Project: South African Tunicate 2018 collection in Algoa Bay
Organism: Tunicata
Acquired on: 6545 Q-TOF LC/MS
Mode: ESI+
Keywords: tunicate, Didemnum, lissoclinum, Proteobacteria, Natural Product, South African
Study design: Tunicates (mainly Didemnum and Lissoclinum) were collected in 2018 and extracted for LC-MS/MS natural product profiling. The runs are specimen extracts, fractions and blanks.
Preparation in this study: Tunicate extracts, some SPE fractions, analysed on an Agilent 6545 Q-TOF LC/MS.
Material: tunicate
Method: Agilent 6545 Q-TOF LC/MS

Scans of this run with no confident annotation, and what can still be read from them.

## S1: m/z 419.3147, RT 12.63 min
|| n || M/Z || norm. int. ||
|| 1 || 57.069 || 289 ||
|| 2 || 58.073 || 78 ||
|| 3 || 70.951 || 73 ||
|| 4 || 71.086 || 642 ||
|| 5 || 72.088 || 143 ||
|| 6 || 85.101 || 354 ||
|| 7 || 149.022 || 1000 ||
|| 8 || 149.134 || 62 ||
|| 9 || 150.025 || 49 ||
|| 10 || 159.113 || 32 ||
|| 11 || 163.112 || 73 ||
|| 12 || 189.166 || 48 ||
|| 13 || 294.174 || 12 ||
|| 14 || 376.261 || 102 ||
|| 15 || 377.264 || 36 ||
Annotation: Ion formula C26H43O4+; adduct and structure open. Likely class: Benzene and substituted derivatives. This scan alone may not settle the call. Estimated probability 0.98.
Peaks: 57.069 = C4H9+; 71.086 = C5H11+; 85.101 = C6H13+; 149.022 = C8H5O3+; 163.112 = C11H15O+; 376.261 = C23H36O4+•
Possible structures for C26H42O4 [M+H]+ (probability): Diisononyl phthalate, CC(C)CCCCCCOC(=O)c1ccccc1C(=O)OCCCCCCC(C)C 23%; Bis(3,5,5-trimethylhexyl) phthalate, CC(CCOC(=O)c1ccccc1C(=O)OCCC(C)CC(C)(C)C)CC(C)(C)C 12%; CC(C)CCCCCCCCOC(=O)c1ccccc1C(=O)OCCCCC(C)C 6%; CC(C)CCCCCCCOC(=O)c1ccccc1C(=O)OCCCCCC(C)C 5%; 2-O-(8-methylnonyl) 1-O-octyl benzene-1,2-dicarboxylate, CCCCCCCCOC(=O)c1ccccc1C(=O)OCCCCCCCC(C)C 3%; not listed 51%

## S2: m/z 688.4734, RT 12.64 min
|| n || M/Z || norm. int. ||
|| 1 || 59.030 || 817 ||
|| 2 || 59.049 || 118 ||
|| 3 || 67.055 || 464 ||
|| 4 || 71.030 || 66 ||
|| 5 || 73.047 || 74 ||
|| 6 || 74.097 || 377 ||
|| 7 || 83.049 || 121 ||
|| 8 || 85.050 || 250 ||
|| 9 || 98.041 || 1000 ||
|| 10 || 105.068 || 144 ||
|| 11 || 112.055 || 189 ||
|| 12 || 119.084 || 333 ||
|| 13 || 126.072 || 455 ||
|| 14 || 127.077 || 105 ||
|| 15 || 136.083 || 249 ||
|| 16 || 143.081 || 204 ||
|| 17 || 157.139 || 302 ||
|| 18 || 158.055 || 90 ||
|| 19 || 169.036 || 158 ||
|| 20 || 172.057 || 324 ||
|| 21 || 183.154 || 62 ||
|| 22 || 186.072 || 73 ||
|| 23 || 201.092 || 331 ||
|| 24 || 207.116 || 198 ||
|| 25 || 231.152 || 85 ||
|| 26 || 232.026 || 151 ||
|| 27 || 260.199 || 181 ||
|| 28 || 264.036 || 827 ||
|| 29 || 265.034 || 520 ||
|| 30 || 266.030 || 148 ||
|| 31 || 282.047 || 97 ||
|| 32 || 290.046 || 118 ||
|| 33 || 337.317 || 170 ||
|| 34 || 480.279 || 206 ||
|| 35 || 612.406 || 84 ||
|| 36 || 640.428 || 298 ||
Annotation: Fragments with one fitting formula: 143.081 C6H11N2O2+, 83.049 C5H7O+, 74.097 C4H12N+, 59.049 C3H7O+.

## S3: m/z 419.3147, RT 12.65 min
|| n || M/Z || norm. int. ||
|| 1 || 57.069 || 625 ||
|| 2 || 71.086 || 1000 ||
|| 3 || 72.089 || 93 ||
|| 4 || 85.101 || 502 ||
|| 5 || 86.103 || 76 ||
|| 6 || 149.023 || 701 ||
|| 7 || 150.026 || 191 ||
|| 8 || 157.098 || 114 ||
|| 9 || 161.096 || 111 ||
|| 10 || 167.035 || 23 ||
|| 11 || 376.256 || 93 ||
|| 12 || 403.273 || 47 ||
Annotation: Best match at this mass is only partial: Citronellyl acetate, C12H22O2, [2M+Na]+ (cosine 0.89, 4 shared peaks). Ranked ion formulas (unconfirmed): C26H43O4+ 0.78. The first would be C26H42O4 as [M+H]+. If C26H43O4+: peaks explained: 161.096 C11H13O+, 149.023 C8H5O3+, 85.101 C6H13+, 71.086 C5H11+, 57.069 C4H9+.
